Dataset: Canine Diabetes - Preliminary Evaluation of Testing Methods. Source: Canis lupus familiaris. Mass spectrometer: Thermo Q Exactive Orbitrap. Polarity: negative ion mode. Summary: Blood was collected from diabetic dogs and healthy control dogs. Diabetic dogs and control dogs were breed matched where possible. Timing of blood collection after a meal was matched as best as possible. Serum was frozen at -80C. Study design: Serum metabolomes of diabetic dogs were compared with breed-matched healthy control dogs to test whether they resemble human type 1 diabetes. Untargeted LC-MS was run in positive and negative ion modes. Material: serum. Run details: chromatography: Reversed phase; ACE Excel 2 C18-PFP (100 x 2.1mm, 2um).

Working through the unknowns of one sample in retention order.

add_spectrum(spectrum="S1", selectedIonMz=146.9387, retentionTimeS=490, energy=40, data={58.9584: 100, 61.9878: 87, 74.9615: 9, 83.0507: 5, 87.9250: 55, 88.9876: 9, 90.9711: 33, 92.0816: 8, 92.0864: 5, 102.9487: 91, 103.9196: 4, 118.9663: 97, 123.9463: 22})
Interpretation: Likely inorganic or metal-containing ion. Confidence 0.80.

add_spectrum(spectrum="S2", selectedIonMz=185.0277, charge="1-", retentionTimeS=491, energy=40, data={79.9569: 40, 87.0088: 1, 92.0854: 3, 97.0655: 1, 121.0662: (15, "C8H9O- (O2S lost)"), 121.9123: 1, 185.0283: (100, "C8H9O3S- precursor")})
Interpretation: C8H9O3S-; most likely C8H10O3S as [M-H]-. No structure assigned. Likely class: Benzene and substituted derivatives. Confidence 0.89.
Chance of each structure for C8H10O3S [M-H]-: 2-ethylbenzenesulfonic acid, CCc1ccccc1S(=O)(=O)O, p=0.38; 4-ethylphenylsulfonic acid, CCc1ccc(S(=O)(=O)O)cc1, p=0.13; none of these, p=0.49

add_spectrum(spectrum="S3", selectedIonMz=230.9968, charge="1-", retentionTimeS=491, energy=40, data={75.0270: 23, 108.0216: 3, 109.0296: 2, 140.9613: 9, 151.0400: (100, "C8H7O3- (SO3 lost)"), 151.0764: 17, 156.9559: 10, 163.0442: 5, 184.9500: 9, 230.9981: (7, "C8H7O6S- precursor")})
Interpretation: [M-H]- of C8H8O6S; a weak lead is 2-[4-(sulfooxy)phenyl]acetic acid, O=C(O)Cc1ccc(OS(=O)(=O)O)cc1 or something close to it. Likely class: Organic sulfuric acids and derivatives. Confidence 0.52.
Chance of each structure for C8H8O6S [M-H]-: 2-[4-(sulfooxy)phenyl]acetic acid, O=C(O)Cc1ccc(OS(=O)(=O)O)cc1, p=0.39; 2-Hydroxyphenylacetic acid sulfate, O=C(O)Cc1ccccc1OS(=O)(=O)O, p=0.03; none of these, p=0.58

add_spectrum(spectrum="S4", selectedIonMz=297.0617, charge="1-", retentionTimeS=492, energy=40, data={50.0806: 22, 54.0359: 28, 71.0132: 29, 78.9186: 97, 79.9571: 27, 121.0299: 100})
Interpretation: Ion formula C13H13O8-; adduct and structure open. This scan alone may not settle the call. Much of the strong signal is not assigned to this ion.

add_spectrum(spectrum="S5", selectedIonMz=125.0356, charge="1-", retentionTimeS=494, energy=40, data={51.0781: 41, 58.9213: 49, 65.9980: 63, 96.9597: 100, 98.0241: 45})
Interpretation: Ion formula probably C5H5N2O2-. Much of the strong signal is not assigned to this ion.

add_spectrum(spectrum="S6", selectedIonMz=186.1135, charge="1-", retentionTimeS=495, energy=40, data={73.9664: 5, 92.0820: 5, 100.1105: 6, 123.0819: (6, "C8H11O- (CH5NO2 lost)"), 125.0975: (83, "C8H13O- (CH3NO2 lost)"), 136.0137: 5, 142.0864: (7, "C7H12NO2- (C2H4O lost)"), 186.1140: (100, "C9H16NO3- precursor")})
Interpretation: C9H16NO3-; most likely C9H17NO3 as [M-H]-. No structure assigned. Confidence 0.87.
Chance of each structure for C9H17NO3 [M-H]-: 2-Amino-8-oxononanoic acid, CC(=O)CCCCCC(N)C(=O)O, p=0.12; none of these, p=0.88

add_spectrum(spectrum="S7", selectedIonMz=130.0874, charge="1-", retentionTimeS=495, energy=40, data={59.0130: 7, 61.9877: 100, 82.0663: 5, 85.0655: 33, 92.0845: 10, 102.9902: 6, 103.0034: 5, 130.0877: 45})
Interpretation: Ion formula C6H12NO2-; adduct and structure open. Much of the strong signal is not assigned to this ion.

add_spectrum(spectrum="S8", selectedIonMz=279.9895, charge="1-", retentionTimeS=496, energy=40, data={79.9569: 100, 80.9650: (42, "HO3S-"), 103.1120: 4, 132.0459: (28, "C8H6NO-"), 139.8372: 4, 157.1087: 4, 212.0029: (78, "C8H6NO4S- (CHNaO2 lost)")})
Interpretation: Tentatively Indoxyl sulfate, O=S(=O)(O)Oc1c[nH]c2ccccc12 (C8H7NO4S, [M-H+HCOONa]-). Likely class: Organic sulfuric acids and derivatives. This ion alone may not settle the call. Confidence 0.56.

add_spectrum(spectrum="S9", selectedIonMz=100.0038, charge="1-", retentionTimeS=496, energy=40, data={72.9927: (100, "C2HO3- (HCN lost)"), 79.3034: 2, 90.4012: 2, 100.0036: (74, "C3H2NO3- precursor")})
Interpretation: C3H2NO3-; most likely C3H3NO3 as [M-H]-. No structure assigned. This scan alone may not settle the call. Confidence 0.72.
Chance of each structure for C3H3NO3 [M-H]-: 2-cyano-2-hydroxyacetic acid, N#CC(O)C(=O)O (in silico), p=0.11; 4-hydroxy-2H-1,2-oxazol-5-one, O=c1o[nH]cc1O, p=0.03; none of these, p=0.86

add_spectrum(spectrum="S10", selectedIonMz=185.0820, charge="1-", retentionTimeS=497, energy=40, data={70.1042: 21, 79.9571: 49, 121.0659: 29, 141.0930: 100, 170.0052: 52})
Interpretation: Neutral losses: CO2 to 141.0930. The spectrum may be mixed.

add_spectrum(spectrum="S11", selectedIonMz=260.0538, charge="1-", retentionTimeS=498, energy=40, data={74.0243: (100, "C2H4NO2- glycinate"), 92.0812: 2, 92.0864: 3, 102.9486: 2, 192.0669: (18, "C10H10NO3- (CHNaO2 lost)")})
Interpretation: Likely Phenylacetylglycine, O=C(O)CNC(=O)Cc1ccccc1 (C10H11NO3, [M-H+HCOONa]-). This ion alone may not settle the call. Confidence 0.70.

add_spectrum(spectrum="S12", selectedIonMz=192.0667, charge="1-", retentionTimeS=499, energy=40, data={61.9878: 2, 74.0242: (100, "C2H4NO2- glycinate"), 92.0844: 5, 102.9487: 5})
Interpretation: Likely Phenylacetylglycine, O=C(O)CNC(=O)Cc1ccccc1 (C10H11NO3, [M-H]-). Confidence 0.75.
Chance of each structure for C10H11NO3 [M-H]-: Phenylacetylglycine, O=C(O)CNC(=O)Cc1ccccc1, p=0.75; none of these, p=0.25

add_spectrum(spectrum="S13", selectedIonMz=180.9731, retentionTimeS=500, energy=40, data={51.0255: 4, 51.0505: 3, 68.9952: (31, "CF3-"), 78.9585: 5, 83.0246: 9, 86.9858: (14, "CHFNaO2- (C2F2O2 lost)"), 92.0856: 4, 92.9197: 82, 92.9937: 100, 96.9600: 9, 104.9769: 4, 112.9857: (43, "C2F3O2- (CHNaO2 lost)"), 136.9102: 16, 136.9840: (87, "C2HF3NaO2- (CO2 lost)"), 180.9739: (17, "C3HF3NaO4- precursor")})
Interpretation: Likely Trifluoroacetic acid, O=C(O)C(F)(F)F (C2HF3O2, [M-H+HCOONa]-). This ion alone may not settle the call. Confidence 0.73.

add_spectrum(spectrum="S14", selectedIonMz=308.1172, charge="1-", retentionTimeS=503, energy=40, data={79.9569: 49, 80.9648: (12, "HO3S-"), 92.0845: 7, 106.9808: (18, "C2H3O3S-"), 106.9880: 4, 124.0073: (33, "C2H6NO3S-"), 304.1458: 5, 308.1168: (100, "C12H22NO6S- precursor")})
Interpretation: Ion formula probably C12H22NO6S-. Confidence 0.60.

add_spectrum(spectrum="S15", selectedIonMz=292.1226, charge="1-", retentionTimeS=504, energy=40, data={79.9571: 100, 106.9808: (16, "C2H3O3S-"), 124.0072: (20, "C2H6NO3S-"), 148.9930: 11, 161.9605: 11, 207.8725: 12, 245.0427: 14, 292.1226: (85, "C12H22NO5S- precursor")})
Interpretation: C12H22NO5S-; most likely C12H23NO5S as [M-H]-. No structure assigned. Confidence 0.78.

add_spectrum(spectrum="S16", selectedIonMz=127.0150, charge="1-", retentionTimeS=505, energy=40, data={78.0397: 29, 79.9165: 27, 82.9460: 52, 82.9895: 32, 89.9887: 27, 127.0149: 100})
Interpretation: Ion formula probably C4H3N2O3-. The spectrum may be mixed.

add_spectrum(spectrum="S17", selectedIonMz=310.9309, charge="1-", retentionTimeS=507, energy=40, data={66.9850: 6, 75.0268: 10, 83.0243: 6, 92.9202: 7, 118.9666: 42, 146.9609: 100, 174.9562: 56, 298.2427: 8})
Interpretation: Likely inorganic or metal-containing ion. This scan alone may not settle the call. Confidence 0.78.

add_spectrum(spectrum="S18", selectedIonMz=112.9856, retentionTimeS=508, energy=40, data={68.9952: (100, "CF3- (CO2 lost)"), 112.9857: (4, "C2F3O2- precursor")})
Interpretation: Likely Trifluoroacetic acid, O=C(O)C(F)(F)F (C2HF3O2, [M-H]-). Confidence 0.81.
Chance of each structure for C2HF3O2 [M-H]-: Trifluoroacetic acid, O=C(O)C(F)(F)F, p=0.81; none of these, p=0.19

add_spectrum(spectrum="S19", selectedIonMz=100.0037, charge="1-", retentionTimeS=508, energy=40, data={64.9814: 3, 72.9927: (100, "C2HO3- (HCN lost)"), 78.9589: 4, 92.0857: 16, 100.0040: (93, "C3H2NO3- precursor")})
Interpretation: C3H2NO3-; most likely C3H3NO3 as [M-H]-. No structure assigned. This scan alone may not settle the call. Confidence 0.72.
Chance of each structure for C3H3NO3 [M-H]-: 2-cyano-2-hydroxyacetic acid, N#CC(O)C(=O)O (in silico), p=0.11; 4-hydroxy-2H-1,2-oxazol-5-one, O=c1o[nH]cc1O, p=0.03; none of these, p=0.86

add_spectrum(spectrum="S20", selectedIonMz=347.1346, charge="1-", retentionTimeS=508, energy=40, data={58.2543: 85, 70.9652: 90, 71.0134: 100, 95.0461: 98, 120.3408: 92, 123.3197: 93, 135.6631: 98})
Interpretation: Ion formula probably C15H23O9-. Much of the strong signal is not assigned to this ion.

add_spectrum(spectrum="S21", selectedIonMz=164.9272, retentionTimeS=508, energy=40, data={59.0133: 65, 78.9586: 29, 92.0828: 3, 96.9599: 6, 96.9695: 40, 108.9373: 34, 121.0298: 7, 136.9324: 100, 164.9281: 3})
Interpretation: Likely inorganic or metal-containing ion. Confidence 0.80. The spectrum may be mixed.

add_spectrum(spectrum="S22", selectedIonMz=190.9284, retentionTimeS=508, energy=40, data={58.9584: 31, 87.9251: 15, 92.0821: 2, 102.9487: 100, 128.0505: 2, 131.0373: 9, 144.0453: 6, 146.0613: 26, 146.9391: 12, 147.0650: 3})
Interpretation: Likely inorganic or metal-containing ion. Confidence 0.80.

add_spectrum(spectrum="S23", selectedIonMz=212.9791, charge="1-", retentionTimeS=509, energy=40, data={79.9573: 8, 92.0830: 11, 104.1168: 9, 110.0194: 8, 168.9896: (100, "C3F7- (CO2 lost)")})
Interpretation: Likely PFBA, O=C(O)C(F)(F)C(F)(F)C(F)(F)F (C4HF7O2, [M-H]-). Confidence 0.72.
Chance of each structure for C4HF7O2 [M-H]-: PFBA, O=C(O)C(F)(F)C(F)(F)C(F)(F)F, p=0.72; 2,3,3,3-tetrafluoro-2-(trifluoromethyl)propanoic acid, O=C(O)C(F)(C(F)(F)F)C(F)(F)F, p=0.03; none of these, p=0.25

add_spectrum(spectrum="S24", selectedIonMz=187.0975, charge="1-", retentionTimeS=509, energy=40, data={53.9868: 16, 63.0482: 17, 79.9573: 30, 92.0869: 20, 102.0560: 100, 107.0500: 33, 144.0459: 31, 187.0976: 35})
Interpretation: Ion formula probably C9H15O4-. Much of the strong signal is not assigned to this ion.

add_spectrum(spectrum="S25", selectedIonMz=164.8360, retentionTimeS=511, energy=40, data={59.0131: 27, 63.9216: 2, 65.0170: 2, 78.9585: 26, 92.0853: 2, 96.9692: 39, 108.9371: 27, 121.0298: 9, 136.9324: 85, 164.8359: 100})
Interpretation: Likely inorganic or metal-containing ion. Confidence 0.80. The spectrum may be mixed.
